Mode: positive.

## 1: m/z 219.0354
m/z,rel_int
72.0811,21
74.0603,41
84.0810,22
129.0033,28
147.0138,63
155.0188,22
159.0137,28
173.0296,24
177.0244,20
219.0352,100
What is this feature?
Neutral losses: C2H2O to 177.0244, CH2O2 to 173.0296, C2H4O2 to 159.0137, CH2O2 + H2O to 155.0188. Elutes at 21 s.

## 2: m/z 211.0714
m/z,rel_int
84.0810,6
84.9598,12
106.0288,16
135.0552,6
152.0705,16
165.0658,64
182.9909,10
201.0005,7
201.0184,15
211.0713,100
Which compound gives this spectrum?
Neutral losses: CH2O2 to 165.0658. Assigned ions: 165.0658 C8H9N2O2+, 152.0705 C8H10NO2+, 135.0552 C7H7N2O+, 106.0288 C6H4NO+. Tentatively 2-hydroxy-3-(pyridine-3-carbonylamino)propanoic acid, O=C(NCC(O)C(=O)O)c1cccnc1 (C9H10N2O4, [M+H]+). Estimated probability 0.60. Elutes at 23 s.
Structure candidates for C9H10N2O4 [M+H]+, most likely first: 2-hydroxy-3-(pyridine-3-carbonylamino)propanoic acid, O=C(NCC(O)C(=O)O)c1cccnc1 0.60; not listed 0.40

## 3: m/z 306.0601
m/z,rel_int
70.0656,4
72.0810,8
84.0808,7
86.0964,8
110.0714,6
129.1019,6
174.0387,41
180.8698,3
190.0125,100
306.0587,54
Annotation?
Likely Adenosine, Nc1ncnc2c1ncn2C1OC(CO)C(O)C1O or a close isomer (C10H13N5O4, [M+K]+). Another ion of the same compound would help confirm this. Estimated probability 0.76. Elutes at 25 s.

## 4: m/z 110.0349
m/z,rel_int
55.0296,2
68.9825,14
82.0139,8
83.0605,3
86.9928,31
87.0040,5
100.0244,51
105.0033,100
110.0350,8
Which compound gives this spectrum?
Ion formula C4H4N3O+; adduct and structure open. May be an in-source fragment. Much of the strong signal is not assigned to this ion. Elutes at 26 s.

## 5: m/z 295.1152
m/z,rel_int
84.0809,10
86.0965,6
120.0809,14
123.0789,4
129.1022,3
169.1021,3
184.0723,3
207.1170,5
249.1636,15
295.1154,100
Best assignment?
Fragments with one fitting formula: 129.1022 C6H13N2O+, 120.0809 C8H10N+, 86.0965 C5H12N+, 84.0809 C5H10N+. Commonly read as 120.0809 (phenylalanine immonium), 84.0809 (lysine or pipecolate immonium), though other structures fit. Elutes at 35 s.

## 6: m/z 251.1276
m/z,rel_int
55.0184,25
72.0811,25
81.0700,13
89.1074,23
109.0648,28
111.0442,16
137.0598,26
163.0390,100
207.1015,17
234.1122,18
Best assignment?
Fragments: 207.1015 C12H15O3+, 163.0390 C9H7O3+, 137.0598 C8H9O2+, 111.0442 C6H7O2+, 109.0648 C7H9O+, 55.0184 C3H3O+. C14H19O4+; most likely C14H18O4 as [M+H]+. No structure assigned. Estimated probability 0.89. Elutes at 39 s.
Structure candidates for C14H18O4 [M+H]+, most likely first: 1-(3,4-dihydroxyphenyl)-5-hydroxyoct-1-en-3-one, CCCC(O)CC(=O)C=Cc1ccc(O)c(O)c1 0.38; 1-(3,4-dihydroxyphenyl)-8-hydroxyoct-1-en-3-one, O=C(C=Cc1ccc(O)c(O)c1)CCCCCO 0.03; not listed 0.59

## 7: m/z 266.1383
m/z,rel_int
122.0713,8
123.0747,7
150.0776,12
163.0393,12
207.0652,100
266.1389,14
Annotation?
Neutral losses: C3H9N to 207.0652. Tentative composition C14H20NO4+. This scan alone may not settle the call. Estimated probability 0.89. Elutes at 45 s.

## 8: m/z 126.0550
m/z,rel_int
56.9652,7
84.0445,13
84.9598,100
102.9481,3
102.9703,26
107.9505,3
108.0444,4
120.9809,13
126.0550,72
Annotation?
Neutral losses: C2H2O to 84.0445. Main product ions: 108.0444 C6H6NO+, 84.0445 C4H6NO+. Ion formula C6H8NO2+; adduct and structure open. Much of the strong signal is not assigned to this ion. Elutes at 45 s.

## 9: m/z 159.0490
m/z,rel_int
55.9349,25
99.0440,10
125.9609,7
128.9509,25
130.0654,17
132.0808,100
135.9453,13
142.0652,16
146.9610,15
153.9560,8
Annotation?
Fragments with one fitting formula: 99.0440 C5H7O2+. Elutes at 59 s.

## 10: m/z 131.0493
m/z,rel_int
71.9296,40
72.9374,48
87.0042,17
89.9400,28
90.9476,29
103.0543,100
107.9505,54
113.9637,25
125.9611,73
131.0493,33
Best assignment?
Neutral losses: CO to 103.0543. Tentatively Cinnamic acid, O=C(O)C=Cc1ccccc1 (C9H8O2, [M+H-H2O]+). Much of the strong signal is not assigned to this ion. Elutes at 61 s.

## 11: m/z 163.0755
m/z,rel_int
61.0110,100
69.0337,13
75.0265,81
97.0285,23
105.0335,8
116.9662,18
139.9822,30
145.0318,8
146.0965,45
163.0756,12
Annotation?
Main product ions: 105.0335 C7H5O+, 97.0285 C5H5O2+, 69.0337 C4H5O+. Tentative composition C10H11O2+. Much of the strong signal is not assigned to this ion. Elutes at 64 s.

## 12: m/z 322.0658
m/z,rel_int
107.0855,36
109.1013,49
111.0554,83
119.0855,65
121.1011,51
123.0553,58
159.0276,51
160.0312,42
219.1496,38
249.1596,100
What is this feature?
Fragments with one fitting formula: 123.0553 C6H7N2O+, 119.0855 C9H11+, 111.0554 C5H7N2O+, 109.1013 C8H13+, 107.0855 C8H11+. Elutes at 70 s.

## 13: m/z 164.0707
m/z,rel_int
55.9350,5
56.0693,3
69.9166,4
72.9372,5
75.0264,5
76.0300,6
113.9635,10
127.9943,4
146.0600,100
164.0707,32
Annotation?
Neutral losses: H2O to 146.0600. Tentative composition C9H10NO2+. Estimated probability 0.89. Elutes at 73 s.

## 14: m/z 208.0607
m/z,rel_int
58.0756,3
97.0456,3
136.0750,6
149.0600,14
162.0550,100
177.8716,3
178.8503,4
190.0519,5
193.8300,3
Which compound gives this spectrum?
Neutral losses: CH2O2 to 162.0550. Main product ions: 162.0550 C9H8NO2+, 149.0600 C9H9O2+, 136.0750 C8H10NO+. C10H10NO4+; most likely C10H9NO4 as [M+H]+. No structure assigned. Estimated probability 0.88. Elutes at 89 s.

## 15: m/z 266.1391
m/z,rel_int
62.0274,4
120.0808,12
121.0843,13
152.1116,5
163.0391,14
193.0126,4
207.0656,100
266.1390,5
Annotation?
Neutral losses: C3H9N to 207.0656, C6H10O4 to 120.0808. Peaks explained: 207.0656 C11H11O4+, 163.0391 C9H7O3+, 120.0808 C8H10N+. C14H20NO4+; most likely C14H20NO4 as [M]+. No structure assigned. Estimated probability 0.85. Elutes at 90 s.
Structure candidates for C14H20NO4 [M]+, most likely first: Caffeoylcholine, C[N+](C)(C)CCOC(=O)C=Cc1ccc(O)c(O)c1 0.16; not listed 0.84

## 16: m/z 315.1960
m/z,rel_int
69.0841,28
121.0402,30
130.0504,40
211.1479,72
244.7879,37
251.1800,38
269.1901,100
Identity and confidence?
Neutral losses: CH2O2 to 269.1901, CH2O2 + H2O to 251.1800. Fragments: 269.1901 C19H25O+, 251.1800 C19H23+, 211.1479 C16H19+. Tentative composition C20H27O3+. Estimated probability 0.86. Elutes at 91 s.
Structure candidates for C20H28O4 [M+H-H2O]+, most likely first: CC(C)(O)c1ccc2c(c1)C(O)CC1C(C)(C(=O)O)CCCC21C 0.22; not listed 0.78

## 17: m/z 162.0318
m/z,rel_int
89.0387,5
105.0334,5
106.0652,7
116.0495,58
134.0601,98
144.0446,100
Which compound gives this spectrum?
No confident match or formula. Elutes at 95 s.

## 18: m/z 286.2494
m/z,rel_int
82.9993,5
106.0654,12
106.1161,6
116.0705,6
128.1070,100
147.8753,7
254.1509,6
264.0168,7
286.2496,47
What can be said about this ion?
C15H32N3O2+; most likely C15H31N3O2 as [M+H]+. No structure assigned. This scan alone may not settle the call. Estimated probability 0.91. Elutes at 107 s.

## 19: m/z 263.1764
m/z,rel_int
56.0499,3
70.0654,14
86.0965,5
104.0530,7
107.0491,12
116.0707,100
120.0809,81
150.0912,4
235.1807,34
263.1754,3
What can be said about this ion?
Neutral losses: CO to 235.1807. Tentative composition C15H23N2O2+. Estimated probability 0.63. Elutes at 112 s.

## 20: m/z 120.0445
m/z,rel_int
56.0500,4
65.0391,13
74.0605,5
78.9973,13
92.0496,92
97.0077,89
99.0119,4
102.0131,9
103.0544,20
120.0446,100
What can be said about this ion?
Neutral losses: CO to 92.0496. Fragment formulas: 92.0496 C6H6N+, 65.0391 C5H5+. [M+H-H2O]+ of C7H7NO2; a weak lead is 2-Aminobenzoic acid, Nc1ccccc1C(=O)O or something close to it. Elutes at 115 s.

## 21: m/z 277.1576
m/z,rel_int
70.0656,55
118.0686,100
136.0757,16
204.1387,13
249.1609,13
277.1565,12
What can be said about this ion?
Tentative composition C12H25N2O3S+. This scan alone may not settle the call. Estimated probability 0.60. Elutes at 121 s.

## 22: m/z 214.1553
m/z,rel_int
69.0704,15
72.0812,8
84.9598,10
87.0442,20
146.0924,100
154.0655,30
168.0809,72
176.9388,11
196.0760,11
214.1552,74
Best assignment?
Neutral losses: C5H8 to 146.0924. Main product ions: 146.0924 C5H12N3O2+, 87.0442 C4H7O2+, 72.0812 C4H10N+, 69.0704 C5H9+. C10H20N3O2+; most likely C10H19N3O2 as [M+H]+. No structure assigned. Elutes at 122 s.

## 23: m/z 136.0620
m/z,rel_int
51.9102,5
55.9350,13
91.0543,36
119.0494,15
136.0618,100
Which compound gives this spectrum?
Ion formula C5H6N5+; adduct and structure open. This scan alone may not settle the call. Elutes at 123 s.

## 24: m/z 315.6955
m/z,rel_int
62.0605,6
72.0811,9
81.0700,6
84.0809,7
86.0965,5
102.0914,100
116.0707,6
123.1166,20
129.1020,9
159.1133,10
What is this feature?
Fragments with one fitting formula: 102.0914 C5H12NO+, 84.0809 C5H10N+, 81.0700 C6H9+, 72.0811 C4H10N+, 62.0605 C2H8NO+. Elutes at 131 s.

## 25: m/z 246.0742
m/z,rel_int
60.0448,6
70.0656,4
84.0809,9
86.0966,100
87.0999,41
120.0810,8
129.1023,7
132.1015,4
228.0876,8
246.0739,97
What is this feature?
Fragments with one fitting formula: 129.1023 C6H13N2O+, 120.0810 C8H10N+, 86.0966 C5H12N+, 84.0809 C5H10N+, 60.0448 C2H6NO+. Commonly read as 86.0966 (leucine or isoleucine immonium), though other structures fit. Elutes at 138 s.

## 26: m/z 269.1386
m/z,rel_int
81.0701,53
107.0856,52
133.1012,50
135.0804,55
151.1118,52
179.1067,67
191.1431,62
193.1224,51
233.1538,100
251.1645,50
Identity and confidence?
Neutral losses: C6H10O5 to 107.0856. Assigned ions: 191.1431 C13H19O+, 179.1067 C11H15O2+, 135.0804 C9H11O+. Tentative composition C14H21O5+. Estimated probability 0.59. Elutes at 139 s.

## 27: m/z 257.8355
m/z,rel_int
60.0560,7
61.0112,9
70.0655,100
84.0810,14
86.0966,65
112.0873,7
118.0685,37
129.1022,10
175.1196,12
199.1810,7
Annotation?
Not annotated. Elutes at 141 s.

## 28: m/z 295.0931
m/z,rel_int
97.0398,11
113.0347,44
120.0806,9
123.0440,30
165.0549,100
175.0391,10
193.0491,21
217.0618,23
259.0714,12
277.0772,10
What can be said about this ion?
Neutral losses: 2 H2O to 259.0714. Fragments with one fitting formula: 123.0440 C7H7O2+, 120.0806 C8H10N+, 113.0347 C4H5N2O2+, 97.0398 C4H5N2O+. Candidate ion formulas, none certain: C13H15N2O6+ (score 0.08, explains 79%). Elutes at 149 s.

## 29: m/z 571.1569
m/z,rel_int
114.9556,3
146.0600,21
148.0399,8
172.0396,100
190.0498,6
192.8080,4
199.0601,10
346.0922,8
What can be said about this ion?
Candidate ion formulas, none certain: C27H27N2O12+ (score 0.12, explains 87%). Elutes at 154 s.

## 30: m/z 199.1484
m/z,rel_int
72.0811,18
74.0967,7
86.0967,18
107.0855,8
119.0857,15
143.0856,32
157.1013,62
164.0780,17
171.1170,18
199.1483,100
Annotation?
Neutral losses: C2H4 to 171.1170, C3H6 to 157.1013, C4H8 to 143.0856. Fragments with one fitting formula: 171.1170 C13H15+, 157.1013 C12H13+, 143.0856 C11H11+, 119.0857 C9H11+, 107.0855 C8H11+. Elutes at 158 s.

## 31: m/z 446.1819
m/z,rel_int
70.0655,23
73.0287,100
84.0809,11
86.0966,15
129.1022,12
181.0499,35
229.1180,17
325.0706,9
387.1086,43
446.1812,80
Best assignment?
Neutral losses: C3H9N to 387.1086. Fragments with one fitting formula: 129.1022 C6H13N2O+, 86.0966 C5H12N+, 84.0809 C5H10N+, 73.0287 C3H5O2+, 70.0655 C4H8N+. Commonly read as 86.0966 (leucine or isoleucine immonium), 70.0655 (proline immonium), though other structures fit. Elutes at 158 s.

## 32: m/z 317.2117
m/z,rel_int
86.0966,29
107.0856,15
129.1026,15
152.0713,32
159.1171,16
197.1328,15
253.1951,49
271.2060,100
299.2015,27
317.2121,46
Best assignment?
Neutral losses: H2O to 299.2015, CH2O2 to 271.2060, CH2O2 + H2O to 253.1951. Fragments with one fitting formula: 159.1171 C12H15+, 129.1026 C6H13N2O+, 107.0856 C8H11+, 86.0966 C5H12N+. Commonly read as 86.0966 (leucine or isoleucine immonium), though other structures fit. Elutes at 159 s.

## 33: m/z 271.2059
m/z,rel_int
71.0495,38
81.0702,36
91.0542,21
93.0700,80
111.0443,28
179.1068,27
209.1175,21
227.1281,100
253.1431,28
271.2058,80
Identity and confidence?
Ion formula C19H27O+; adduct and structure open. Likely class: Steroids and steroid derivatives. This scan alone may not settle the call. Estimated probability 0.97. Elutes at 159 s.
Structure candidates, most likely first: Dehydroepiandrosterone, CC12CCC3C(CC=C4CC(O)CCC43C)C1CCC2=O as [M+H-H2O]+ 0.30; CC12CCCC=C1CCC1C2=CCC2(C)C(=O)CCC12 as [M+H]+ 0.06; CC12CCC3C(C(O)C=C4CCCCC43C)C1CCC2=O as [M+H-H2O]+ 0.05; CC12CCC3C(CC=C4CCCC(O)C43C)C1CCC2=O as [M+H-H2O]+ 0.03; CC12CCC3C(CC=C4CCC(O)CC43C)C1CCC2=O as [M+H-H2O]+ 0.03; not listed 0.53

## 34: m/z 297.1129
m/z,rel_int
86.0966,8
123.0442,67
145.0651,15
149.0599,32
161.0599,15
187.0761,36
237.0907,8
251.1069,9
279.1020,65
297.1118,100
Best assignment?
Neutral losses: H2O to 279.1020, CH2O2 to 251.1069, C2H4O2 to 237.0907. Fragments with one fitting formula: 123.0442 C7H7O2+, 86.0966 C5H12N+. Elutes at 163 s.

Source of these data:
Source given for the study: environmental samples
Mass spectrometer: Q Exactive
Preparation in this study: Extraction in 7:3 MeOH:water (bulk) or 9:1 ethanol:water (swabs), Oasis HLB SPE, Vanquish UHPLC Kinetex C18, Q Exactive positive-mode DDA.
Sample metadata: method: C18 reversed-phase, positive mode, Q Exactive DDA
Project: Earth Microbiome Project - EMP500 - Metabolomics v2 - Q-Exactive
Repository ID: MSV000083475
